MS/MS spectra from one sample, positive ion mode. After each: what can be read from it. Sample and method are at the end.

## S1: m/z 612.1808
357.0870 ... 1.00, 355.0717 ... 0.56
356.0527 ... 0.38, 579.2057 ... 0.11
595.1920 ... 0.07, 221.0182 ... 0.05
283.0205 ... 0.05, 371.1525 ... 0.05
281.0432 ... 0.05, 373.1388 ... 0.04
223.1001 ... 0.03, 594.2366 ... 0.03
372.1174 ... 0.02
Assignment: Likely siloxane background ion. A better scan would help confirm this. Retention 1.2 min.

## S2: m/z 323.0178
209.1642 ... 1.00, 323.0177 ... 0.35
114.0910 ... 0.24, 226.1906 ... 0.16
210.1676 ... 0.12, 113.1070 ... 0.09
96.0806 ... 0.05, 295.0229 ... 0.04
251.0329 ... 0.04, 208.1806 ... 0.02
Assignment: Small ions: 114.0910 C6H12NO+, 113.1070 C6H13N2+, 96.0806 C6H10N+. Retention 3.6 min.

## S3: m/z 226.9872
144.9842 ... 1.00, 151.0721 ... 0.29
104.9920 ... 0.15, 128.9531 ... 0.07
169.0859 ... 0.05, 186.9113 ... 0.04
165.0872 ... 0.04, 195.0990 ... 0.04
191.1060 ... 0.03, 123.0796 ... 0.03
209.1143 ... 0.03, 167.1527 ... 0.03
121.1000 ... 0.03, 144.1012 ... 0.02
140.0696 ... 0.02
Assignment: Probably not a sample metabolite as such: salt cluster ion, C4H7O5Na4+. Retention 3.3 min.

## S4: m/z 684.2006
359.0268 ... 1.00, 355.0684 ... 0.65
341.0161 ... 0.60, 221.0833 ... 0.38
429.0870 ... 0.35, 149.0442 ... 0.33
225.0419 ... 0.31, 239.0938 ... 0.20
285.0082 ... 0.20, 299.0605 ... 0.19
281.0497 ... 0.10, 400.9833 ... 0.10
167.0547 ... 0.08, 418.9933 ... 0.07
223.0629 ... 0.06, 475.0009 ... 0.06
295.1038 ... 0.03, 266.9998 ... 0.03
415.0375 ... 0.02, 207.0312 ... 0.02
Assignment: Likely siloxane background ion. Retention 1.1 min.

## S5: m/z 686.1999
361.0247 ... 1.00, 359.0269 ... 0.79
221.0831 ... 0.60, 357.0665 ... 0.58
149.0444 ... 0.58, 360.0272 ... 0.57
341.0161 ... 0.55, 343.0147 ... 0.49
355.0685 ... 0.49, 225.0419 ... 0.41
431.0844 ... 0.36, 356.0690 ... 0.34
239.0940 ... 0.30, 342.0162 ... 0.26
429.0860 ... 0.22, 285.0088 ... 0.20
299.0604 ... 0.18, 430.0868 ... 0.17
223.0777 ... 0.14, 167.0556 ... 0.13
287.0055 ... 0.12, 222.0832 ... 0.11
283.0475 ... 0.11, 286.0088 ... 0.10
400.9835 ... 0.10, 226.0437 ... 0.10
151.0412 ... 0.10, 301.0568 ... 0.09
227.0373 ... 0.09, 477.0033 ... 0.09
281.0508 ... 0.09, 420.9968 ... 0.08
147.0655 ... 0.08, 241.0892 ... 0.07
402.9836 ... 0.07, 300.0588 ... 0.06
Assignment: Likely siloxane background ion. Retention 1.6 min.

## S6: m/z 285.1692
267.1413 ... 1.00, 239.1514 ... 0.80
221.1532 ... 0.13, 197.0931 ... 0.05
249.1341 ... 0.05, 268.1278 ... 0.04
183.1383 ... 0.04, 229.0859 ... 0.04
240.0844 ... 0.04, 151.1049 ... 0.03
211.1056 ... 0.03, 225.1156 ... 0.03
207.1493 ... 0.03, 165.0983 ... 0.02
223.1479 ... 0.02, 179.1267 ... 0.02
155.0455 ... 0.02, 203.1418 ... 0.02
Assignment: Tentative composition C15H25O5+. A better scan would help confirm this. Much of the strong signal is not assigned to this ion. Retention 2.8 min.

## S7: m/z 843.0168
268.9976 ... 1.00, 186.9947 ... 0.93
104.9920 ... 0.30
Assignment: Probably not a sample metabolite as such: salt cluster ion, C20H30O20Na11+. Retention 3.2 min.

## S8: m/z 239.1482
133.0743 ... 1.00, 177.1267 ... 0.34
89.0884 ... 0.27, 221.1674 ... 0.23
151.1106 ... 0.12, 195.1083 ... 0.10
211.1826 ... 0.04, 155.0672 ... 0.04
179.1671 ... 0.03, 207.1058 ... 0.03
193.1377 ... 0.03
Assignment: The ion is C10H23O6+. A better scan would help confirm this. Much of the strong signal is not assigned to this ion. Retention 2.8 min.

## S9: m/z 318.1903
99.0437 ... 1.00 C5H7O2+, 157.0854 ... 0.42 C8H13O3+
97.0645 ... 0.38 C6H9O+, 115.0749 ... 0.33 C6H11O2+
318.1858 ... 0.22, 172.0963 ... 0.11 C8H14NO3+
95.0853 ... 0.10 C7H11+, 190.1066 ... 0.10 C8H16NO4+
101.0598 ... 0.10 C5H9O2+, 130.0495 ... 0.09
123.0798 ... 0.09 C8H11O+, 146.0807 ... 0.08
154.0853 ... 0.08 C8H12NO2+, 113.0592 ... 0.07 C6H9O2+
106.8759 ... 0.07, 141.0892 ... 0.05
229.1179 ... 0.05, 188.0913 ... 0.05 C8H14NO4+
301.0988 ... 0.04, 136.0477 ... 0.04
251.2759 ... 0.03, 282.0385 ... 0.03
Assignment: Ion C15H28NO6+, likely [M+NH4]+ of C15H24O6; structure open. Retention 2.5 min.

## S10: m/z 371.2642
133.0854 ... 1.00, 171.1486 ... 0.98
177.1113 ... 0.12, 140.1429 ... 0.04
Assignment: Small ions: 171.1486 C9H19N2O+, 133.0854 C6H13O3+. Candidate ion formulas, none certain: C18H35N4O4+ 0.78. The first would be C18H34N4O4 as [M+H]+. Retention 3.7 min.

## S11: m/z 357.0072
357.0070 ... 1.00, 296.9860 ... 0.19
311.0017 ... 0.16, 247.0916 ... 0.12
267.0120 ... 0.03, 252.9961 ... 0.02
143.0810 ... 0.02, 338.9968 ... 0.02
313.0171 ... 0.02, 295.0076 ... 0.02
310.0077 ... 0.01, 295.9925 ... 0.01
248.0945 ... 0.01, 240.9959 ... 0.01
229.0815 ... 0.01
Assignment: Neutral losses: CH2O2 to 311.0017, C2H4O2 to 296.9860. Small ions: 143.0810 C6H11N2O2+. Retention 2.5 min.

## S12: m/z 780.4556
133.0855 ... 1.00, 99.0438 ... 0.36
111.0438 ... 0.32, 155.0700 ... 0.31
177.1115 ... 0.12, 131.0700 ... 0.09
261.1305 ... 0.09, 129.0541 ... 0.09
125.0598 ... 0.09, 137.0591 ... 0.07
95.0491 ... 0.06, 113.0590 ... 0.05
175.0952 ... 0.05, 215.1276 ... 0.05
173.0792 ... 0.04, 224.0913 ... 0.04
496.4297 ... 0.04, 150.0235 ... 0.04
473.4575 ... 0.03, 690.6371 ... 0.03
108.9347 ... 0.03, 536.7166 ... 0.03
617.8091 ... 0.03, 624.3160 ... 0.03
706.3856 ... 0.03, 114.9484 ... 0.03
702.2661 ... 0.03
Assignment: Small ions: 155.0700 C8H11O3+, 133.0855 C6H13O3+, 131.0700 C6H11O3+, 129.0541 C6H9O3+, 125.0598 C7H9O2+, 111.0438 C6H7O2+, 99.0438 C5H7O2+, 95.0491 C6H7O+. Retention 3.1 min.

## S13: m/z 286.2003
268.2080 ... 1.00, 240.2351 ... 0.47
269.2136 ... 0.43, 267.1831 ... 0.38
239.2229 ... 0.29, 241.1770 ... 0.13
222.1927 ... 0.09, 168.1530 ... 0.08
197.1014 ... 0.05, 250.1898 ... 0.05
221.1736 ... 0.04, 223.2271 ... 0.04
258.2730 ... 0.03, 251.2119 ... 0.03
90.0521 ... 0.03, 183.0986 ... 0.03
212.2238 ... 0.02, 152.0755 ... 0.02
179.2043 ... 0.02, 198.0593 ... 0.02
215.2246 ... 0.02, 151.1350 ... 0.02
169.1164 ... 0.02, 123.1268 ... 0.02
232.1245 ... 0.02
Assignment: Tentative composition C15H28NO4+. A better scan would help confirm this. Much of the strong signal is not assigned to this ion. Retention 2.8 min.

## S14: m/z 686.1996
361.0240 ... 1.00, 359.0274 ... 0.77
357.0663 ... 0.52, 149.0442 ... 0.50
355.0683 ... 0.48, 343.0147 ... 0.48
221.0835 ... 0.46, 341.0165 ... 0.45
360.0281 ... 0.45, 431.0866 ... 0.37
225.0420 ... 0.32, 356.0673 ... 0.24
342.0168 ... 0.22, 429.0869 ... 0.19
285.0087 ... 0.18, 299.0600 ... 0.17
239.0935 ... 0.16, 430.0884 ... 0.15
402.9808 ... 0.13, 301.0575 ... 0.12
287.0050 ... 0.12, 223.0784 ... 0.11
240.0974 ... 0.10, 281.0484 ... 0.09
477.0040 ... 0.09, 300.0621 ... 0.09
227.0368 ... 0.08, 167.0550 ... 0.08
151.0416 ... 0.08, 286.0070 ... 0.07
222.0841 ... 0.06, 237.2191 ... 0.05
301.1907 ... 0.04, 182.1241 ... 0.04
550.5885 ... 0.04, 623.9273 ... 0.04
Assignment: Likely siloxane background ion. Retention 0.5 min.

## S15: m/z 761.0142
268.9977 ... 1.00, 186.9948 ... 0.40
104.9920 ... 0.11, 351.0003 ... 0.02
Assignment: Probably not a sample metabolite as such: salt cluster ion, C18H27O18Na10+. Retention 3.2 min.

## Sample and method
Organism or sample type: Homo sapiens
Instrument: LTQ Orbitrap Velos
Sample metadata: method: lipidomics LC-MS/MS, HSST3 column, positive mode; material: primary lung fibroblasts; treatment: icMERS-CoV infection; time: 0 h
Study: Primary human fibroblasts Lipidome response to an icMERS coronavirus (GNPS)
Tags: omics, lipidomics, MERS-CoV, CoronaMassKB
